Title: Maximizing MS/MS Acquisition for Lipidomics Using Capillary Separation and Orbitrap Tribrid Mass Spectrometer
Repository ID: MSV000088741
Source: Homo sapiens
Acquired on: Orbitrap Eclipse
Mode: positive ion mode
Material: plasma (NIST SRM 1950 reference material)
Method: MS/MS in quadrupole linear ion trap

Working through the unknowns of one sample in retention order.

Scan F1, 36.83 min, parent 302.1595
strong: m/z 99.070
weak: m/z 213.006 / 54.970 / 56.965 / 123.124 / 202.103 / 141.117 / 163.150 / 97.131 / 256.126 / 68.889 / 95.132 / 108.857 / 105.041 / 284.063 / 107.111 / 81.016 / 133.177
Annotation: The ion is C14H24NO6+. A better scan would help confirm this. Much of the strong signal is not assigned to this ion.

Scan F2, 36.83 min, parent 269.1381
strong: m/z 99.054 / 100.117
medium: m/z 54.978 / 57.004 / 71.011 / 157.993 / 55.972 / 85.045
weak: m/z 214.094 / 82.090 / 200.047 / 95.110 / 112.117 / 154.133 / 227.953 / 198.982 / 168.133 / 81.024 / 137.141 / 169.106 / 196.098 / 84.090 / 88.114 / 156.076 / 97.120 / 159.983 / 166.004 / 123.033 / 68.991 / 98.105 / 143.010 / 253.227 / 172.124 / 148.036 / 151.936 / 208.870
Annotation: No confident match or formula.

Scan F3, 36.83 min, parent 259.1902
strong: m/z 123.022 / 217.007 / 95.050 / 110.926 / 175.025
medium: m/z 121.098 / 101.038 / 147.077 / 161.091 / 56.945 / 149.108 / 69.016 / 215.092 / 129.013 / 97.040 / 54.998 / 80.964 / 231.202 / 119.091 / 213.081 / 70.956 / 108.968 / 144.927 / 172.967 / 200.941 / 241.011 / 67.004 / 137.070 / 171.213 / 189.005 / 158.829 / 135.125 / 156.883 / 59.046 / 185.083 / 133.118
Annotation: Not annotated.

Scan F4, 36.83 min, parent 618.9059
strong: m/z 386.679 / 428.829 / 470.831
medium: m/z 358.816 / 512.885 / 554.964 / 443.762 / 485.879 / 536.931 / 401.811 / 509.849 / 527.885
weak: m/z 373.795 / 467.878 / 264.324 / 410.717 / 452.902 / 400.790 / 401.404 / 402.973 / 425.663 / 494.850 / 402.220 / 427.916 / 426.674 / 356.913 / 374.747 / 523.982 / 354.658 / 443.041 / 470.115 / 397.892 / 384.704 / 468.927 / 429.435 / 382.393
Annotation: Likely inorganic or metal-containing ion. Confidence 0.65.

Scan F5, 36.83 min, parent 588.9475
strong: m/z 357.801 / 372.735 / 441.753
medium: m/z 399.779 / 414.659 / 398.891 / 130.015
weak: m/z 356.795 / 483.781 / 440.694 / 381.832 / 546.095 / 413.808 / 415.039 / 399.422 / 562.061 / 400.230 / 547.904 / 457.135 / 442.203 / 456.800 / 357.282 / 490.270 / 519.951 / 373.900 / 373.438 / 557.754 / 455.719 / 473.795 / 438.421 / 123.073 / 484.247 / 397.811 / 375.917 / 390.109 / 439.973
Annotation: Likely inorganic or metal-containing ion. Confidence 0.65.

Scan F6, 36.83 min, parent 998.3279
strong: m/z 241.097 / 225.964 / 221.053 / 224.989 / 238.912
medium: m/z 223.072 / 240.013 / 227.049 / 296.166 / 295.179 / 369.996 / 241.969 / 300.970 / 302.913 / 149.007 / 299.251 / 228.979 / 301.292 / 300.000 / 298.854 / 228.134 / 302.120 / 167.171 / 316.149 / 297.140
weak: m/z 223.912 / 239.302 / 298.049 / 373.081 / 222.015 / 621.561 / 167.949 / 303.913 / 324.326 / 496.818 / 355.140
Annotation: Likely siloxane background ion. A better scan would help confirm this. Confidence 0.93.

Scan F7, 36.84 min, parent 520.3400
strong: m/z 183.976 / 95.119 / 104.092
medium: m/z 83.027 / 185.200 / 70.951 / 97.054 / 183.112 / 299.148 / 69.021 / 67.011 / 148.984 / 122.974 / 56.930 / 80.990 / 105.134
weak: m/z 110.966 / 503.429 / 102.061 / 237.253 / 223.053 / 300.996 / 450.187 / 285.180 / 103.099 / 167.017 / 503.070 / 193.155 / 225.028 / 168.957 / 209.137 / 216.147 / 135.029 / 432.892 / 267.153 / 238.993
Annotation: The ion is C26H51NO7P+. A better scan would help confirm this. Much of the strong signal is not assigned to this ion.

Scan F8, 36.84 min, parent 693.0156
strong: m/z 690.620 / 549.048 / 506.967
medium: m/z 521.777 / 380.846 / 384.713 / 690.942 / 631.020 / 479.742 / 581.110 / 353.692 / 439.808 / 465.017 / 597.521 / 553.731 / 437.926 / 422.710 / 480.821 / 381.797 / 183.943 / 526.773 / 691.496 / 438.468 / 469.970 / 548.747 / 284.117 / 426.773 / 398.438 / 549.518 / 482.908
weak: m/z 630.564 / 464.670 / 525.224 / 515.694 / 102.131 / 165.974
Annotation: Likely inorganic or metal-containing ion. Confidence 0.65.

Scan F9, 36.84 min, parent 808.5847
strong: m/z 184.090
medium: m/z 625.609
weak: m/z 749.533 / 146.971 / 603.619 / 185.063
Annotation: Best ion formula, uncertain: C46H83NO8P+.

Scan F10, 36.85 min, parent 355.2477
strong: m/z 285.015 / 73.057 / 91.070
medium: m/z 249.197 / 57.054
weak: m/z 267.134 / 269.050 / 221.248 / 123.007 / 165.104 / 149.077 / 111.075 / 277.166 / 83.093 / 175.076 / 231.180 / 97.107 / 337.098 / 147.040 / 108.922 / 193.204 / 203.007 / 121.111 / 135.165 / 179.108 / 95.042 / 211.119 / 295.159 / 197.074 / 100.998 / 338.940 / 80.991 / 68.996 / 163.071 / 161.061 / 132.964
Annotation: Likely siloxane background ion. A better scan would help confirm this. Confidence 0.93.

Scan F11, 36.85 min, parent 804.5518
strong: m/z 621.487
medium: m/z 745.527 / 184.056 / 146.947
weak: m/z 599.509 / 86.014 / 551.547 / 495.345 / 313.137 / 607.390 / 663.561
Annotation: C44H80NNaO8P+; most likely C44H80NO8P as [M+Na]+. No structure assigned. Confidence 0.71.
Assigned peaks: 621.487 C41H65O4+ | 146.947 C3O5P+

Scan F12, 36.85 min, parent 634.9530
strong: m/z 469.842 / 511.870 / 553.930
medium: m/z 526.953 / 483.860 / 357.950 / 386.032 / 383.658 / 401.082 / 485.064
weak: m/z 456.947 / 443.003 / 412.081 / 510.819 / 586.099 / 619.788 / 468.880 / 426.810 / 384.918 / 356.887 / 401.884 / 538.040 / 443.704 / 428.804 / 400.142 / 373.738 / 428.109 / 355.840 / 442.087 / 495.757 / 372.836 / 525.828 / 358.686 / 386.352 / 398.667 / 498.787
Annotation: Likely inorganic or metal-containing ion. Confidence 0.65.

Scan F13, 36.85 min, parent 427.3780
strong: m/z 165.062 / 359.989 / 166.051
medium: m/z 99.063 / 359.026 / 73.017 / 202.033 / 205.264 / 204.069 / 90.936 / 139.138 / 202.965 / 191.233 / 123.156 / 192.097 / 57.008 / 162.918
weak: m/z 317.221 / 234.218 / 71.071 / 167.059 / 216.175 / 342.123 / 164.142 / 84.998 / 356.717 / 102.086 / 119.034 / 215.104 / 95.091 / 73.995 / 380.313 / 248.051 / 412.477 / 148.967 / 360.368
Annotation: The ion is C26H51O4+. A better scan would help confirm this. Much of the strong signal is not assigned to this ion.

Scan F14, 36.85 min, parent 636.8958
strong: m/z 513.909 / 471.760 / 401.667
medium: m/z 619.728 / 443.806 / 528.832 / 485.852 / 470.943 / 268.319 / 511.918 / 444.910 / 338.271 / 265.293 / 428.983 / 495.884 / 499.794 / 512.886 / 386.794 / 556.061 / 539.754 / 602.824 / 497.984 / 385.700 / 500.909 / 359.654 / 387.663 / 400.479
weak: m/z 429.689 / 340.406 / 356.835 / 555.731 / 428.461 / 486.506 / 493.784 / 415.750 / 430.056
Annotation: Likely inorganic or metal-containing ion. Confidence 0.65.

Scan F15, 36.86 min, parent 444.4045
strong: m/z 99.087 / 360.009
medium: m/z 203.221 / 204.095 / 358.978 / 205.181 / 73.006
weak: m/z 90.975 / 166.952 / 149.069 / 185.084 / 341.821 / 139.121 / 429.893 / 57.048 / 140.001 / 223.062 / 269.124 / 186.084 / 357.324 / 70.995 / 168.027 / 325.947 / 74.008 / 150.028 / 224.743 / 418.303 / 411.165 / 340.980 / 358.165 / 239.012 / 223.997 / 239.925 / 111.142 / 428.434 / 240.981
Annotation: The ion is C26H54NO4+. A better scan would help confirm this. Much of the strong signal is not assigned to this ion.
